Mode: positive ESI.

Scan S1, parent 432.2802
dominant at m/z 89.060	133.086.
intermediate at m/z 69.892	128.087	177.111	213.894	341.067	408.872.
[M+NH4]+ of C18H38O10; probably Nonaethylene glycol, OCCOCCOCCOCCOCCOCCOCCOCCOCCO or a near isomer. Class: Organooxygen compounds. Estimated probability 0.90. RT 1.9 min.
Peak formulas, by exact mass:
- m/z 89.060 C4H9O2+
- m/z 133.086 C6H13O3+
- m/z 177.111 C8H17O4+
Ranked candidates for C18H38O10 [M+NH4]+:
- 0.42 Nonaethylene glycol, OCCOCCOCCOCCOCCOCCOCCOCCOCCO
- 0.58 none of these

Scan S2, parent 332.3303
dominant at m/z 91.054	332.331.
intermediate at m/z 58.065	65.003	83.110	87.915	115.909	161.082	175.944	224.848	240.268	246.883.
Tentatively Benzyl-dimethyl-tetradecylammonium, CCCCCCCCCCCCCC[N+](C)(C)Cc1ccccc1 or a related isomer (C23H42N, [M]+). Estimated probability 0.61. RT 2.6 min.
Peak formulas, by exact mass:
- m/z 58.065 C3H8N+
- m/z 91.054 C7H7+
- m/z 240.268 C16H34N+ (C7H8 lost)
- m/z 332.331 C23H42N+ (precursor)
Ranked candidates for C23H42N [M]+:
- 0.61 Benzyl-dimethyl-tetradecylammonium, CCCCCCCCCCCCCC[N+](C)(C)Cc1ccccc1
- 0.39 none of these

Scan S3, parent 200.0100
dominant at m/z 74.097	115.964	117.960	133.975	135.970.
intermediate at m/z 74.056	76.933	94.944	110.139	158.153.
Likely inorganic or metal-containing ion. Estimated probability 0.80. RT 4.4 min.

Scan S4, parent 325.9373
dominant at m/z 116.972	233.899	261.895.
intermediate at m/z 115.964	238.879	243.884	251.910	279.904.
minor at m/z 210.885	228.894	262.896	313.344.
Likely inorganic or metal-containing ion. Estimated probability 0.80. RT 4.8 min.

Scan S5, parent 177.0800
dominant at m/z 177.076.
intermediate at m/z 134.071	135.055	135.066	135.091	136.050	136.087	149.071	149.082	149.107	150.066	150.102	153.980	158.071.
Unknown. RT 5.7 min.

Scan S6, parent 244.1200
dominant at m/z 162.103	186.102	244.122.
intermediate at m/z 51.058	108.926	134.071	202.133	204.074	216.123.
No annotation. RT 5.8 min.

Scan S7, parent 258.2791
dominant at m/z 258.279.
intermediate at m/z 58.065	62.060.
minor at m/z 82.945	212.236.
Likely formula C16H35NO ([M+H]+, ion C16H36NO+). Estimated probability 0.73. RT 5.9 min.
Peak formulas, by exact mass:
- m/z 58.065 C3H8N+
- m/z 62.060 C2H8NO+ (C14H28 lost)
- m/z 212.236 C14H30N+ (C2H6O lost)
- m/z 258.279 C16H36NO+ (precursor)

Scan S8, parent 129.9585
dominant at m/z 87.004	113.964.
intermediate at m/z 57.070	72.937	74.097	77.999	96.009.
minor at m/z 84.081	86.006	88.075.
No confident match or formula. RT 10.7 min.

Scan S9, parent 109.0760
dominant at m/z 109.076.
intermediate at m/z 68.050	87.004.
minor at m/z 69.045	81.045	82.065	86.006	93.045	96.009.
The ion is C6H9N2+. RT 13.8 min.

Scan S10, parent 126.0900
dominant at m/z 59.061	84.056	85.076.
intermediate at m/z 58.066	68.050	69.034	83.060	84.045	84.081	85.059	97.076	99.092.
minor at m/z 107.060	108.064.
Unassigned. RT 13.8 min.

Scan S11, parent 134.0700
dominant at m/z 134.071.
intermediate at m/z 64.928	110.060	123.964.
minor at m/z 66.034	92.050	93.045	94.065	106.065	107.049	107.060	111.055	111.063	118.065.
Likely formula C7H7N3 ([M+H]+, ion C7H8N3+). RT 13.8 min.

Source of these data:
Mass spectrometer: Q Exactive
Run type: blank
Method: C18 positive mode Q Exactive
Study: ONR Primary - Human-Plasma
